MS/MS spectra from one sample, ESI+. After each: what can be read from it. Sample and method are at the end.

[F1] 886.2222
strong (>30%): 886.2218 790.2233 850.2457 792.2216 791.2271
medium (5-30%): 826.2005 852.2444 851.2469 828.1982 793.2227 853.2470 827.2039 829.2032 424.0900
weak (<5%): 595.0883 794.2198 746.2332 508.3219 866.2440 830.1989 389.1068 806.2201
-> Neutral losses: HCl to 850.2457, C2H4O2 to 826.2005. RT = 130 s

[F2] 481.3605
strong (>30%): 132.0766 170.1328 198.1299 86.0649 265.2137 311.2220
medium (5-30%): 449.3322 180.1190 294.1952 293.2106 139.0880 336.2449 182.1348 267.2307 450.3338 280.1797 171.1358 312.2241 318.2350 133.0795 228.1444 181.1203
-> Neutral losses: CH4O to 449.3322. RT = 160 s

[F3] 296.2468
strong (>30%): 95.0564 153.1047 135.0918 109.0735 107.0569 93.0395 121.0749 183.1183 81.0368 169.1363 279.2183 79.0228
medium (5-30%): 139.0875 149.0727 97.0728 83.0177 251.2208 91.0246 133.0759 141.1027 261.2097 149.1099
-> Neutral losses: H2O + NH3 to 261.2097. By mass alone: 141.1027 C7H13N2O+. RT = 133 s

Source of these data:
Source: Moorena bouillonii
Acquired on: impact HD
Extract: dichloromethane-methanol (2:1)
Shrimp association: shrimp
Material: cyanobacterial biomass
Setting: Paracel Islands
Latitude and longitude as deposited: 16.85 N, 112.35 E
Dataset: Moorena bouillonii extracts
